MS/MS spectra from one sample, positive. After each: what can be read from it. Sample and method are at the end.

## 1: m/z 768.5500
+ 0-5% at m/z 95.085, 109.101, 121.101, 341.296, 453.239.
++ 5-30% at m/z 184.074, 339.290 [C21H39O3+], 340.293, 627.527, 709.479 [C38H71NaO8P+ (C3H9N lost)], 768.552 [C41H80NNaO8P+ (precursor)].
+++ 30-100% at m/z 146.982 [C2H5NaO4P+], 563.505 [C36H67O4+], 585.486 [C36H66NaO4+ (C5H14NO4P lost)].
Identity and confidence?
Tentative composition C41H80NNaO8P+. Class: Glycerophospholipids. Observed at 1185 s.

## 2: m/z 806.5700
+ 0-5% at m/z 184.074, 491.254.
++ 5-30% at m/z 601.520 [C39H69O4+], 806.568 [C44H82NNaO8P+ (precursor)].
+++ 30-100% at m/z 146.982 [C2H5NaO4P+], 623.502, 747.495 [C41H73NaO8P+ (C3H9N lost)].
Which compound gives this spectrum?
Likely the lipid PC 36:3 (C44H82NO8P, [M+Na]+). Observed at 1196 s.

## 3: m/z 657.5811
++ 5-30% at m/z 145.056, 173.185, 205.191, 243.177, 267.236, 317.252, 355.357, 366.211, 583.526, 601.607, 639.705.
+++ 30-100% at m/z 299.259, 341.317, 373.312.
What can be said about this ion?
Tentative composition C43H77O4+. Observed at 1196 s.

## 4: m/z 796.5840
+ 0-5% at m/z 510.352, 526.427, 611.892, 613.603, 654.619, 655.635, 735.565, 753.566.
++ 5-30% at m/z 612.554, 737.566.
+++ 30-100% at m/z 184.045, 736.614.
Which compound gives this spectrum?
Tentative composition C45H83NO8P+. Observed at 1203 s.

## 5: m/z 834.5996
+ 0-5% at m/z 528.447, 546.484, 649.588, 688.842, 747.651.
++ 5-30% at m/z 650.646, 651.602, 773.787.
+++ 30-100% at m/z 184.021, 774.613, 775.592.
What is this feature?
Tentative composition C48H85NO8P+. This scan alone may not settle the call. Observed at 1207 s.

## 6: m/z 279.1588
+ 0-5% at m/z 109.064, 119.143, 125.096, 207.238, 261.221, 268.275.
++ 5-30% at m/z 109.101 [C8H13+ (C8H10O4 lost)], 121.101 [C9H13+ (C7H10O4 lost)], 137.096 [C9H13O+ (C7H10O3 lost)], 279.156 [C16H23O4+ (precursor)].
+++ 30-100% at m/z 149.024 [C8H5O3+ (C8H18O lost)].
Identity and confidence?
Tentatively Dibutyl phthalate, CCCCOC(=O)c1ccccc1C(=O)OCCCC or a related isomer (C16H22O4, [M+H]+). Class: Benzene and substituted derivatives. Observed at 1207 s.
Structure candidates for C16H22O4 [M+H]+, most likely first: Dibutyl phthalate, CCCCOC(=O)c1ccccc1C(=O)OCCCC, p=0.50 | Diisobutyl phthalate, CC(C)COC(=O)c1ccccc1C(=O)OCC(C)C, p=0.07 | MEHP, CCCCC(CC)COC(=O)c1ccccc1C(=O)O, p=0.05 | none of these, p=0.38

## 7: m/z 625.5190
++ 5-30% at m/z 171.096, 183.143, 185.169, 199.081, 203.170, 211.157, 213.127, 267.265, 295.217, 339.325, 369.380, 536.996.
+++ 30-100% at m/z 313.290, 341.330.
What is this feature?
Ion formula C41H69O4+; adduct and structure open. This scan alone may not settle the call. Observed at 1213 s.

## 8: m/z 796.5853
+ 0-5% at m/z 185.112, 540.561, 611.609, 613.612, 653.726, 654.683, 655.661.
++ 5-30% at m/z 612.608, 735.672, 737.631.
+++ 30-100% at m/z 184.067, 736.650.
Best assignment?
Tentative composition C45H83NO8P+. Some main peaks are unassigned, so the spectrum may be mixed. Observed at 1215 s.

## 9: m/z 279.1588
+ 0-5% at m/z 92.002, 109.070, 127.951, 146.035, 147.011, 173.133, 229.244, 233.145, 245.120, 264.033.
++ 5-30% at m/z 109.101 [C8H13+ (C8H10O4 lost)], 137.096 [C9H13O+ (C7H10O3 lost)], 279.157 [C16H23O4+ (precursor)].
+++ 30-100% at m/z 149.024 [C8H5O3+ (C8H18O lost)].
Best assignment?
Likely formula C16H22O4 ([M+H]+, ion C16H23O4+). Class: Benzene and substituted derivatives. This scan alone may not settle the call. Observed at 1217 s.
Structure candidates for C16H22O4 [M+H]+, most likely first: Dibutyl phthalate, CCCCOC(=O)c1ccccc1C(=O)OCCCC, p=0.30 | MEHP, CCCCC(CC)COC(=O)c1ccccc1C(=O)O, p=0.11 | Octyl hydrogen phthalate, CCCCCCCCOC(=O)c1ccccc1C(=O)O, p=0.07 | Diisobutyl phthalate, CC(C)COC(=O)c1ccccc1C(=O)OCC(C)C, p=0.06 | none of these, p=0.46

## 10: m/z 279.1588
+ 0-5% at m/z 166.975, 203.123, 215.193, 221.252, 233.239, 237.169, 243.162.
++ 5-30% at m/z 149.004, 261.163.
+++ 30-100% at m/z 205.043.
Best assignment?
Tentative composition C16H23O4+. This scan alone may not settle the call. Some main peaks are unassigned, so the spectrum may be mixed. Observed at 1218 s.

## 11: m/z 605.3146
+ 0-5% at m/z 213.204.
++ 5-30% at m/z 159.111, 215.171, 223.089, 241.137, 243.211 [C18H27+], 297.116, 353.185, 437.150, 493.185.
+++ 30-100% at m/z 271.260, 279.117 [C22H15+], 335.171, 549.286.
Annotation?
[M+H]+ of C33H50O6P2, probably Bis (2,4-di-tert-butylphenyl) pentaerythritol diphosphite, CC(C)(C)c1ccc(OP2OCC3(CO2)COP(Oc2ccc(C(C)(C)C)cc2C(C)(C)C)OC3)c(C(C)(C)C)c1. Class: Benzene and substituted derivatives. This scan alone may not settle the call. Observed at 1230 s.
Structure candidates for C33H50O6P2 [M+H]+, most likely first: Bis (2,4-di-tert-butylphenyl) pentaerythritol diphosphite, CC(C)(C)c1ccc(OP2OCC3(CO2)COP(Oc2ccc(C(C)(C)C)cc2C(C)(C)C)OC3)c(C(C)(C)C)c1, p=0.73 | none of these, p=0.27

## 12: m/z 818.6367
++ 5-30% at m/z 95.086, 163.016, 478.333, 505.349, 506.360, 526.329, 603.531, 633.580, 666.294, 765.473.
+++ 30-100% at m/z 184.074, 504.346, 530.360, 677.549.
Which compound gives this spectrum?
Low-mass fragments fit 95.086 C7H11+. Formula: undetermined. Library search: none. Observed at 1264 s.

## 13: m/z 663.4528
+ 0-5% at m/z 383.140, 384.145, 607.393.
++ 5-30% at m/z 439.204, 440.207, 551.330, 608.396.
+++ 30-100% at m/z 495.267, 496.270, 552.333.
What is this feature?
Tentatively Tris(2,4-di-tert-butylphenyl)phosphate, CC(C)(C)c1ccc(OP(=O)(Oc2ccc(C(C)(C)C)cc2C(C)(C)C)Oc2ccc(C(C)(C)C)cc2C(C)(C)C)c(C(C)(C)C)c1 (C42H63O4P, [M+H]+). Observed at 1280 s.

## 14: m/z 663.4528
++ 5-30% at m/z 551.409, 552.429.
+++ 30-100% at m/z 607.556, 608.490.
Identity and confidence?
Ion formula C42H64O4P+; adduct and structure open. This scan alone may not settle the call. Some main peaks are unassigned, so the spectrum may be mixed. Observed at 1280 s.

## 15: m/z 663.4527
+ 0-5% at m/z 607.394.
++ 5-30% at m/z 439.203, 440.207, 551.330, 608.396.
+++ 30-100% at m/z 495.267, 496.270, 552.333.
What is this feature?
[M+H]+ of C42H63O4P, probably Tris(2,4-di-tert-butylphenyl)phosphate, CC(C)(C)c1ccc(OP(=O)(Oc2ccc(C(C)(C)C)cc2C(C)(C)C)Oc2ccc(C(C)(C)C)cc2C(C)(C)C)c(C(C)(C)C)c1. Observed at 1288 s.

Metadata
Organism or sample type: Homo sapiens
Acquired on: LTQ Orbitrap Velos
Run details: extract: chloroform/methanol lipid phase (MPLEx); method: lipidomics LC-MS/MS positive mode, LTQ Orbitrap Velos; treatment: Ebola virus infection; material: hepatocarcinoma cell line cells; time: 72 h
Data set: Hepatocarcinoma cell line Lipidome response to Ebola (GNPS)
